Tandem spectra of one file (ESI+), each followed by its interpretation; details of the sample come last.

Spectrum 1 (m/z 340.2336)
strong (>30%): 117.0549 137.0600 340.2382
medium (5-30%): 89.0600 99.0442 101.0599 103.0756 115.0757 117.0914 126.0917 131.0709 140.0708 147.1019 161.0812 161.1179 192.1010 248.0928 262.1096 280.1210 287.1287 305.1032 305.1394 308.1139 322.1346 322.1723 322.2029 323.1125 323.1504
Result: Small ions: 161.1179 C8H17O3+, 147.1019 C7H15O3+, 140.0708 C7H10NO2+, 137.0600 C8H9O2+, 131.0709 C6H11O3+, 126.0917 C7H12NO+, 117.0914 C6H13O2+, 117.0549 C5H9O3+, 115.0757 C6H11O2+, 103.0756 C5H11O2+, 101.0599 C5H9O2+, 99.0442 C5H7O2+, 89.0600 C4H9O2+. Formula candidates: C15H34NO7+ 0.34. RT 298 s.

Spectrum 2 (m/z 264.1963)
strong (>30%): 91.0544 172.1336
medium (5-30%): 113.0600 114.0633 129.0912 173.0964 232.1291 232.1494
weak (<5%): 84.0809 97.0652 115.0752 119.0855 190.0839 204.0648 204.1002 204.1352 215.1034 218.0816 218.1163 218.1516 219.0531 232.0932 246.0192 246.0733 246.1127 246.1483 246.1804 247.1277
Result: Small ions: 172.1336 C9H18NO2+, 129.0912 C7H13O2+, 113.0600 C6H9O2+, 91.0544 C7H7+. Formula candidates: C16H26NO2+ 0.38. RT 299 s.

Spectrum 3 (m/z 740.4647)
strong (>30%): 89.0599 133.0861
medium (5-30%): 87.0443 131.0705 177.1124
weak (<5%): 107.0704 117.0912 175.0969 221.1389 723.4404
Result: Likely HO-PEG16-OH, OCCOCCOCCOCCOCCOCCOCCOCCOCCOCCOCCOCCOCCOCCOCCOCCO (C32H66O17, [M+NH4]+). (p = 0.84). RT 299 s.
Candidates for C32H66O17 [M+NH4]+, with the chance of each: HO-PEG16-OH, OCCOCCOCCOCCOCCOCCOCCOCCOCCOCCOCCOCCOCCOCCOCCOCCO 0.84; not listed 0.16
Peak assignments: 87.0443 C4H7O2+; 89.0599 C4H9O2+ (*CCOCCO); 131.0705 C6H11O3+; 177.1124 C8H17O4+ (*CCOCCOCCOCCO)

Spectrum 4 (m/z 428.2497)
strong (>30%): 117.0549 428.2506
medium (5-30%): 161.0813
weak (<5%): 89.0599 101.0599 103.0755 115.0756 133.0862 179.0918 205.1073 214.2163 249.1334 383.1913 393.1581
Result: [M+NH4]+ of C18H34O10; best candidate, uncertain: CCOC(=O)CCOCCOCCOCCOCCOCCOCC(=O)OC. (p = 0.50). RT 299 s.
Candidates for C18H34O10 [M+NH4]+, with the chance of each: CCOC(=O)CCOCCOCCOCCOCCOCCOCC(=O)OC 0.50; not listed 0.50
Peak assignments: 117.0549 C5H9O3+; 161.0813 C7H13O4+; 428.2506 precursor

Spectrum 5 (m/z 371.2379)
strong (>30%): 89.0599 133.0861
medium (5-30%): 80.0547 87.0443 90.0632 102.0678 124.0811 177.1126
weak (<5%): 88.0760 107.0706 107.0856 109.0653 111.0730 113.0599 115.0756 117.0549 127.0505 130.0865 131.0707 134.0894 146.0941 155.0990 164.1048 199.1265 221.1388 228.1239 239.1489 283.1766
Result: Small ions: 89.0599 C4H9O2+, 87.0443 C4H7O2+. RT 299 s.

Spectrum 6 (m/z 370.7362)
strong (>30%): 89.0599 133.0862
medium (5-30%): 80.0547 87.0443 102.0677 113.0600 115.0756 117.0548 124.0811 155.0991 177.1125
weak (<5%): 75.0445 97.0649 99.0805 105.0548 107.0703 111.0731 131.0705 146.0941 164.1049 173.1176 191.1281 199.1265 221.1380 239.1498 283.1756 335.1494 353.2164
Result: Small ions: 117.0548 C5H9O3+, 115.0756 C6H11O2+, 113.0600 C6H9O2+, 89.0599 C4H9O2+, 87.0443 C4H7O2+. RT 300 s.

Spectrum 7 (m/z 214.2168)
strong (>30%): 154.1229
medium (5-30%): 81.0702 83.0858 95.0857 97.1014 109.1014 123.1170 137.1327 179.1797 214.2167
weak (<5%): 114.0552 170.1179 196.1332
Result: Ion formula C13H28NO+; adduct and structure open. Some main peaks are unassigned, so the spectrum may be mixed. RT 302 s.

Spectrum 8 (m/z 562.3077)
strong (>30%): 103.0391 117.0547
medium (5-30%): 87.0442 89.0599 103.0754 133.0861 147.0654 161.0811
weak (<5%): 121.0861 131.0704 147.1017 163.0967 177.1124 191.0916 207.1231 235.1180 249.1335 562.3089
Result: [M+NH4]+ of C23H44O14; best candidate, uncertain: COC(=O)COCCOCCOCCOCCOCCOCCOCCOCCOCCOCC(=O)O. (p = 0.63). RT 302 s.
Candidates for C23H44O14 [M+NH4]+, with the chance of each: COC(=O)COCCOCCOCCOCCOCCOCCOCCOCCOCCOCC(=O)O 0.63; not listed 0.37
Peak assignments: 87.0442 C4H7O2+; 89.0599 C4H9O2+; 103.0391 C4H7O3+; 103.0754 C5H11O2+; 117.0547 C5H9O3+; 147.0654 C6H11O4+; 161.0811 C7H13O4+; 562.3089 precursor

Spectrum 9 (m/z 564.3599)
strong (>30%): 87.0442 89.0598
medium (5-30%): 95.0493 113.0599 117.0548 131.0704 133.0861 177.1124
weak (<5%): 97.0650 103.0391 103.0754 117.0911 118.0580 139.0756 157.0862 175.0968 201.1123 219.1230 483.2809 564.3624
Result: Likely dodecaethylene glycol, OCCOCCOCCOCCOCCOCCOCCOCCOCCOCCOCCOCCO (C24H50O13, [M+NH4]+). (p = 0.86). RT 303 s.
Candidates for C24H50O13 [M+NH4]+, with the chance of each: dodecaethylene glycol, OCCOCCOCCOCCOCCOCCOCCOCCOCCOCCOCCOCCO 0.86; not listed 0.14
Peak assignments: 87.0442 C4H7O2+; 89.0598 C4H9O2+ (*CCOCCO); 95.0493 C6H7O+; 113.0599 C6H9O2+; 117.0548 C5H9O3+; 117.0911 C6H13O2+; 131.0704 C6H11O3+; 157.0862 C8H13O3+; 175.0968 C8H15O4+; 177.1124 C8H17O4+ (*CCOCCOCCOCCO); 564.3624 precursor

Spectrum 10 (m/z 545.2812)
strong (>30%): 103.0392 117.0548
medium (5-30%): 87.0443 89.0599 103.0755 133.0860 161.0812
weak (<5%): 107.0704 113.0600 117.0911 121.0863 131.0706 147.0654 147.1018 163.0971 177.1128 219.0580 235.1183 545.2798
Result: [M+H]+ of C23H44O14; best candidate, uncertain: COC(=O)COCCOCCOCCOCCOCCOCCOCCOCCOCCOCC(=O)O. (p = 0.64). RT 304 s.
Candidates for C23H44O14 [M+H]+, with the chance of each: COC(=O)COCCOCCOCCOCCOCCOCCOCCOCCOCCOCC(=O)O 0.64; not listed 0.36
Peak assignments: 87.0443 C4H7O2+; 89.0599 C4H9O2+; 103.0392 C4H7O3+; 103.0755 C5H11O2+; 117.0548 C5H9O3+; 147.0654 C6H11O4+; 161.0812 C7H13O4+; 545.2798 precursor

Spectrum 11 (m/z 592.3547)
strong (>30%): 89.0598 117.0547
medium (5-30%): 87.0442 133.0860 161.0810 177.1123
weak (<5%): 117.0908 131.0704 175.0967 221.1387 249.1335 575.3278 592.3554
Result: Likely COC(=O)COCCOCCOCCOCCOCCOCCOCCOCCOCCOCCOCCO (C25H50O14, [M+NH4]+). (p = 0.74). RT 304 s.
Candidates for C25H50O14 [M+NH4]+, with the chance of each: COC(=O)COCCOCCOCCOCCOCCOCCOCCOCCOCCOCCOCCO 0.74; not listed 0.26
Peak assignments: 87.0442 C4H7O2+; 89.0598 C4H9O2+ (*CCOCCO); 117.0547 C5H9O3+; 161.0810 C7H13O4+; 177.1123 C8H17O4+ (*CCOCCOCCOCCO); 592.3554 precursor

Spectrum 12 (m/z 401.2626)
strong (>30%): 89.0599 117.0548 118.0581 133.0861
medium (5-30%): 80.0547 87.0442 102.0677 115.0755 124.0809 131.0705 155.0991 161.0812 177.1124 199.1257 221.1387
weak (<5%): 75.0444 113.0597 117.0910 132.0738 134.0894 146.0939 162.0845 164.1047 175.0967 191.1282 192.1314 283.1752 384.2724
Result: Small ions: 161.0812 C7H13O4+, 131.0705 C6H11O3+, 117.0548 C5H9O3+, 115.0755 C6H11O2+, 89.0599 C4H9O2+, 87.0442 C4H7O2+. RT 305 s.

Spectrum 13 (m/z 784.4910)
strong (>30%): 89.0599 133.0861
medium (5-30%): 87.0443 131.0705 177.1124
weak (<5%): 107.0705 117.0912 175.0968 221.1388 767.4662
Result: Likely HO-PEG17-OH, OCCOCCOCCOCCOCCOCCOCCOCCOCCOCCOCCOCCOCCOCCOCCOCCOCCO (C34H70O18, [M+NH4]+). (p = 0.87). RT 305 s.
Candidates for C34H70O18 [M+NH4]+, with the chance of each: HO-PEG17-OH, OCCOCCOCCOCCOCCOCCOCCOCCOCCOCCOCCOCCOCCOCCOCCOCCOCCO 0.87; not listed 0.13
Peak assignments: 87.0443 C4H7O2+; 89.0599 C4H9O2+ (*CCOCCO); 131.0705 C6H11O3+; 177.1124 C8H17O4+ (*CCOCCOCCOCCO)

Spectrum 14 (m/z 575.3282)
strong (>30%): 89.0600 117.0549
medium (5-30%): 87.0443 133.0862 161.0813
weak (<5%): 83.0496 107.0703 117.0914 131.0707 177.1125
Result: [M+H]+ of C25H50O14; best candidate, uncertain: COC(=O)COCCOCCOCCOCCOCCOCCOCCOCCOCCOCCOCCO. Likely class: Carboxylic acids and derivatives. (p = 0.68). RT 306 s.
Candidates for C25H50O14 [M+H]+, with the chance of each: COC(=O)COCCOCCOCCOCCOCCOCCOCCOCCOCCOCCOCCO 0.68; not listed 0.32
Peak assignments: 87.0443 C4H7O2+; 89.0600 C4H9O2+; 117.0549 C5H9O3+; 161.0813 C7H13O4+; 177.1125 C8H17O4+

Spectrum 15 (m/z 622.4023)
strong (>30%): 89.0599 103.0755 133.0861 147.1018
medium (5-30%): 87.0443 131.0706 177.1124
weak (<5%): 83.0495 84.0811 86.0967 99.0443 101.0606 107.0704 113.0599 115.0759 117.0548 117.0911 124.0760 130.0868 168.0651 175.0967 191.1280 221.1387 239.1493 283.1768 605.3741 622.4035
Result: [M+NH4]+ of C27H56O14; best candidate, uncertain: COCCOCCOCCOCCOCCOCCOCCOCCOCCOCCOCCOCCOCCO. Likely class: Organooxygen compounds. (p = 0.65). RT 307 s.
Candidates for C27H56O14 [M+NH4]+, with the chance of each: COCCOCCOCCOCCOCCOCCOCCOCCOCCOCCOCCOCCOCCO 0.65; not listed 0.35
Peak assignments: 87.0443 C4H7O2+; 89.0599 C4H9O2+; 103.0755 C5H11O2+; 117.0911 C6H13O2+; 131.0706 C6H11O3+; 147.1018 C7H15O3+; 177.1124 C8H17O4+; 605.3741 C27H57O14+; 622.4035 precursor

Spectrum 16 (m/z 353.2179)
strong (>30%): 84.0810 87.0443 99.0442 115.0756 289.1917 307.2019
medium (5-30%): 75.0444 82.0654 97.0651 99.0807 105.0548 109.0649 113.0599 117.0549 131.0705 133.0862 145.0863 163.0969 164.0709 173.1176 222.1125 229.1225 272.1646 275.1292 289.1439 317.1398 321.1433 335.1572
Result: Small ions: 173.1176 C9H17O3+, 163.0969 C7H15O4+, 145.0863 C7H13O3+, 131.0705 C6H11O3+, 117.0549 C5H9O3+, 115.0756 C6H11O2+, 113.0599 C6H9O2+, 109.0649 C7H9O+, 105.0548 C4H9O3+, 99.0807 C6H11O+, 99.0442 C5H7O2+, 97.0651 C6H9O+, 87.0443 C4H7O2+, 84.0810 C5H10N+, 82.0654 C5H8N+, 75.0444 C3H7O2+. RT 308 s.

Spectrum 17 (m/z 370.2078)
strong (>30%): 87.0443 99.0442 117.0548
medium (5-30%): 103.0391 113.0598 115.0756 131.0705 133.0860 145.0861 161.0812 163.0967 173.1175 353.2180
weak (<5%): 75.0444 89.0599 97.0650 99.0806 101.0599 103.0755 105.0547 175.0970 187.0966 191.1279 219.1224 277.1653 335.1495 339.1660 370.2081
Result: [M+NH4]+ of C15H28O9; a weak lead is COC(=O)CCOCCOCCOCCOCCOCCC(=O)O or something close to it. (p = 0.50). RT 309 s.
Candidates for C15H28O9 [M+NH4]+, with the chance of each: COC(=O)CCOCCOCCOCCOCCOCCC(=O)O 0.36; COC(=O)CCOCCOCCOCCOCCOCC(=O)OC 0.16; not listed 0.48
Peak assignments: 87.0443 C4H7O2+; 99.0442 C5H7O2+; 103.0391 C4H7O3+; 105.0547 C4H9O3+; 113.0598 C6H9O2+; 115.0756 C6H11O2+; 117.0548 C5H9O3+; 131.0705 C6H11O3+; 145.0861 C7H13O3+; 161.0812 C7H13O4+; 163.0967 C7H15O4+; 173.1175 C9H17O3+; 370.2081 precursor

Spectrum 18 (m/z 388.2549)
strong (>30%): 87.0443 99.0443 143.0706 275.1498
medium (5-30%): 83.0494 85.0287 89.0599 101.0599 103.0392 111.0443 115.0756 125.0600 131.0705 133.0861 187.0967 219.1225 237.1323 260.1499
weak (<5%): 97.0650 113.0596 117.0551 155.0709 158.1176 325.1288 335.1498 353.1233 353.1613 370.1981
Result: Best ion formula, uncertain: C16H38NO9+. (p = 0.58). RT 311 s.
Peak assignments: 83.0494 C5H7O+; 85.0287 C4H5O2+; 87.0443 C4H7O2+; 89.0599 C4H9O2+; 97.0650 C6H9O+; 99.0443 C5H7O2+; 101.0599 C5H9O2+; 103.0392 C4H7O3+; 111.0443 C6H7O2+; 113.0596 C6H9O2+; 115.0756 C6H11O2+; 117.0551 C5H9O3+; 125.0600 C7H9O2+; 131.0705 C6H11O3+; 143.0706 C7H11O3+; 155.0709 C8H11O3+; 158.1176 C8H16NO2+; 187.0967 C9H15O4+; 275.1498 C13H23O6+

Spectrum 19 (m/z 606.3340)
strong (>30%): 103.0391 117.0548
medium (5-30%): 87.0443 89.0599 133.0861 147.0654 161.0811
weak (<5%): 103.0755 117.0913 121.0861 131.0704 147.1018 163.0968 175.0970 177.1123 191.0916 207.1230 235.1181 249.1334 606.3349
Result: Likely COC(=O)COCCOCCOCCOCCOCCOCCOCCOCCOCCOCCOCC(=O)O (C25H48O15, [M+NH4]+). (p = 0.71). RT 312 s.
Candidates for C25H48O15 [M+NH4]+, with the chance of each: COC(=O)COCCOCCOCCOCCOCCOCCOCCOCCOCCOCCOCC(=O)O 0.71; not listed 0.29
Peak assignments: 87.0443 C4H7O2+; 89.0599 C4H9O2+; 103.0391 C4H7O3+; 103.0755 C5H11O2+; 117.0548 C5H9O3+ (*CCOCC(=O)OC); 147.0654 C6H11O4+; 161.0811 C7H13O4+ (*CCOCCOCC(=O)OC); 606.3349 precursor

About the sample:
Source given for the study: environmental samples
Acquired on: Q Exactive
Material: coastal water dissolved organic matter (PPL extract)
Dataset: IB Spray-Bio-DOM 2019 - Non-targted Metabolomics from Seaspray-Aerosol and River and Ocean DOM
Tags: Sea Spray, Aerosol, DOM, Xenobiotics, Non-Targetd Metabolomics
